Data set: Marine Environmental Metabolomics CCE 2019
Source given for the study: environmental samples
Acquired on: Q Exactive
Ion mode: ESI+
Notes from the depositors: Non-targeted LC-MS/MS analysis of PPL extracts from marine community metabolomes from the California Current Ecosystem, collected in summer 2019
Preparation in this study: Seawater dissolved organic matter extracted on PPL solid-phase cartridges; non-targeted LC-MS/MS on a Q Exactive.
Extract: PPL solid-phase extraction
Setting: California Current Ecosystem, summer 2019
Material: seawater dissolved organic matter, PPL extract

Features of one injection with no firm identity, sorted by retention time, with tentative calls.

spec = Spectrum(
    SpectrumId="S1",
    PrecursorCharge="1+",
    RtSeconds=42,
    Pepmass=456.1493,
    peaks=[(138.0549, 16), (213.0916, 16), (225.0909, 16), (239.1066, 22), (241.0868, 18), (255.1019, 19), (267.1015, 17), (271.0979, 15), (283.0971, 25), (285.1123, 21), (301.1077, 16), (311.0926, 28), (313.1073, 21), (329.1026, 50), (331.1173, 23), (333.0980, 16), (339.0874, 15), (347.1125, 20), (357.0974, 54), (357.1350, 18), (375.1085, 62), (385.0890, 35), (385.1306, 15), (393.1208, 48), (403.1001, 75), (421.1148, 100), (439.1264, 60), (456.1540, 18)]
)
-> Ion formula probably C20H26NO11+.
Peak assignments: m/z 456.1540 precursor; m/z 439.1264 C20H23O11+; m/z 421.1148 C20H21O10+; m/z 393.1208 C19H21O9+; m/z 375.1085 C19H19O8+; m/z 357.0974 C19H17O7+; m/z 339.0874 C19H15O6+; m/z 333.0980 C17H17O7+; m/z 329.1026 C18H17O6+; m/z 313.1073 C18H17O5+; m/z 311.0926 C18H15O5+; m/z 301.1077 C17H17O5+; m/z 285.1123 C17H17O4+; m/z 283.0971 C17H15O4+; m/z 271.0979 C16H15O4+; m/z 255.1019 C16H15O3+; m/z 241.0868 C15H13O3+; m/z 239.1066 C16H15O2+; m/z 225.0909 C15H13O2+; m/z 213.0916 C14H13O2+

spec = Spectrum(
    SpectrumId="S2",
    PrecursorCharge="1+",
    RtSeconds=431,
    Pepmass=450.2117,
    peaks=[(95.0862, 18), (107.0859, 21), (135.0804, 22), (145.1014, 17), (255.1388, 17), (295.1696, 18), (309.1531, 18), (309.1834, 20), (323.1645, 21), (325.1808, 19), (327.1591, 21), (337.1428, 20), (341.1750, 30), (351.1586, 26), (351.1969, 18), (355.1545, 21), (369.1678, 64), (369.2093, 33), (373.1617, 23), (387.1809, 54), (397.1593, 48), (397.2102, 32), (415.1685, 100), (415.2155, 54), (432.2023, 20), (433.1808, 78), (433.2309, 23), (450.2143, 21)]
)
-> Ion formula probably C21H33NNaO8+. This ion alone may not settle the call.

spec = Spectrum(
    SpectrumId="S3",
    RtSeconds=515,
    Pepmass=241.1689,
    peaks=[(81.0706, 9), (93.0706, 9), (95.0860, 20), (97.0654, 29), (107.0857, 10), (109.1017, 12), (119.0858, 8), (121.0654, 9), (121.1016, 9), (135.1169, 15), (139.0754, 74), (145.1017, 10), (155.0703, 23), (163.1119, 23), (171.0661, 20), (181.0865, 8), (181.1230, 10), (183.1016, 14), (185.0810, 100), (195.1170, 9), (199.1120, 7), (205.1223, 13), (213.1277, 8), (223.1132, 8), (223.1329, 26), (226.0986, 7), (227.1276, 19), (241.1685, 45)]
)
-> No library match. Formula: undetermined. Low-mass fragments fit 145.1017 C11H13+, 135.1169 C10H15+, 121.1016 C9H13+, 119.0858 C9H11+, 109.1017 C8H13+, 107.0857 C8H11+, 95.0860 C7H11+, 93.0706 C7H9+, 81.0706 C6H9+.

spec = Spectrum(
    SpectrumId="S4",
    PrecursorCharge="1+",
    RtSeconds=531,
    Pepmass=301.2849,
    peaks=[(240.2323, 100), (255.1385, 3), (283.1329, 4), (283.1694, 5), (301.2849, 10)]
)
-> Ion C17H37N2O2+, likely [M+H]+ of C17H36N2O2; structure open.
Peak assignments: m/z 301.2849 precursor; m/z 240.2323 C15H30NO+
Chance of each structure for C17H36N2O2 [M+H]+: lauramidopropyl dimethylamine oxide, CCCCCCCCCCCC(=O)NCCC[N+](C)(C)[O-] 49%; none of these 51%

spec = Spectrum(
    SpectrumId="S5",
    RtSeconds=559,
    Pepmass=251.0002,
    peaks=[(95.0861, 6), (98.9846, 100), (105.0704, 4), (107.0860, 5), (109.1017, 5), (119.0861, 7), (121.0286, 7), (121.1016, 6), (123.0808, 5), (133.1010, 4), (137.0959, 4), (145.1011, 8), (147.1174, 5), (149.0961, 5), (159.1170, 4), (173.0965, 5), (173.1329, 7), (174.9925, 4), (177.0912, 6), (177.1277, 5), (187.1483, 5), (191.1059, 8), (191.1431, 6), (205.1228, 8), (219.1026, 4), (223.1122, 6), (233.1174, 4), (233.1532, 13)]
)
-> Ion C6H14Cl2O4P+, likely [M+H]+ of C6H13Cl2O4P; structure open. Class: Organic phosphoric acids and derivatives.
Chance of each structure for C6H13Cl2O4P [M+H]+: Bis-(1-chloro-2-propyl) phosphate, CC(CCl)OP(=O)(O)OC(C)CCl 46%; none of these 54%

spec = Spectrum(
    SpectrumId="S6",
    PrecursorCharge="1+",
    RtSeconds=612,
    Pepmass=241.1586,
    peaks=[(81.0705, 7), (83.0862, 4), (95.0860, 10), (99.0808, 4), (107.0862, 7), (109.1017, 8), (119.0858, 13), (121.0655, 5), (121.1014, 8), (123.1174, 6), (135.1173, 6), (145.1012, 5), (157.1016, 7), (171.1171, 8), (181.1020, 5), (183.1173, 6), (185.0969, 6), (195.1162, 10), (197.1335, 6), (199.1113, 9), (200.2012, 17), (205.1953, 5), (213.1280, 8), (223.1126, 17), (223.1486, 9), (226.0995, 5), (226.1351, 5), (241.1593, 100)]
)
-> Ion formula probably C17H21O+.
Peak assignments: m/z 241.1593 precursor; m/z 226.1351 C16H18O+•; m/z 223.1486 C17H19+; m/z 213.1280 C15H17O+; m/z 197.1335 C15H17+; m/z 185.0969 C13H13O+; m/z 183.1173 C14H15+; m/z 181.1020 C14H13+; m/z 171.1171 C13H15+; m/z 145.1012 C11H13+; m/z 135.1173 C10H15+; m/z 123.1174 C9H15+; m/z 121.1014 C9H13+; m/z 121.0655 C8H9O+; m/z 119.0858 C9H11+; m/z 109.1017 C8H13+; m/z 107.0862 C8H11+; m/z 99.0808 C6H11O+; m/z 95.0860 C7H11+; m/z 83.0862 C6H11+; m/z 81.0705 C6H9+

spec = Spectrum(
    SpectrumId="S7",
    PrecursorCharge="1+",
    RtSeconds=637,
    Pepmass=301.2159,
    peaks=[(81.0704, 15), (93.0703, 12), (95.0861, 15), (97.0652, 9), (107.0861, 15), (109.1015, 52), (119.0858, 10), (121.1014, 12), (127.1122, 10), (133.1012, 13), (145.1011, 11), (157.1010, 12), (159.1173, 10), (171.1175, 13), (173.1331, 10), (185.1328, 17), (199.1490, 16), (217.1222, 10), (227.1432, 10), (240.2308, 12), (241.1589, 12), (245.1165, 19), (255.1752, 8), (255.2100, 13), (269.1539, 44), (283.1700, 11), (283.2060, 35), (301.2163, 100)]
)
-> Ion formula C20H29O2+; adduct and structure open. A better scan would help confirm this.
Peak assignments: m/z 301.2163 precursor; m/z 283.2060 C20H27O+; m/z 255.1752 C18H23O+; m/z 241.1589 C17H21O+; m/z 227.1432 C16H19O+; m/z 217.1222 C14H17O2+; m/z 199.1490 C15H19+; m/z 185.1328 C14H17+; m/z 173.1331 C13H17+; m/z 171.1175 C13H15+; m/z 159.1173 C12H15+; m/z 145.1011 C11H13+; m/z 133.1012 C10H13+; m/z 127.1122 C8H15O+; m/z 121.1014 C9H13+; m/z 119.0858 C9H11+; m/z 109.1015 C8H13+; m/z 107.0861 C8H11+; m/z 97.0652 C6H9O+; m/z 95.0861 C7H11+; m/z 93.0703 C7H9+; m/z 81.0704 C6H9+

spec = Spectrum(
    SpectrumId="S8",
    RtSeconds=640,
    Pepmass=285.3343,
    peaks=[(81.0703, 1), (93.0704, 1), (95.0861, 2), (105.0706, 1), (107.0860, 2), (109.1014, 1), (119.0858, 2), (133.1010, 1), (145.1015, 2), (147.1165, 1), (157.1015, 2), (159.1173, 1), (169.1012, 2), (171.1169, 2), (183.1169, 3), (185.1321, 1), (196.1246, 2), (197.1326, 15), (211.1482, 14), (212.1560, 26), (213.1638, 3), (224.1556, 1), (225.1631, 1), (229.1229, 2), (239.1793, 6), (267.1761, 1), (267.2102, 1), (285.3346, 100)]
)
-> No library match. Formula: undetermined.

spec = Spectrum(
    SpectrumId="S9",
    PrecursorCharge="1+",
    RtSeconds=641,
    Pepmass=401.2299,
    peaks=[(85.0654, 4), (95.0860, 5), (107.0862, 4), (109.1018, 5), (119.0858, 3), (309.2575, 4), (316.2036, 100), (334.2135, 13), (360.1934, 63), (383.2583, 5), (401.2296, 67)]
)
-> Ion formula probably C22H34NaO5+.
Peak assignments: m/z 401.2296 precursor; m/z 360.1934 C19H29NaO5+•; m/z 316.2036 C20H28O3+•; m/z 109.1018 C8H13+; m/z 95.0860 C7H11+
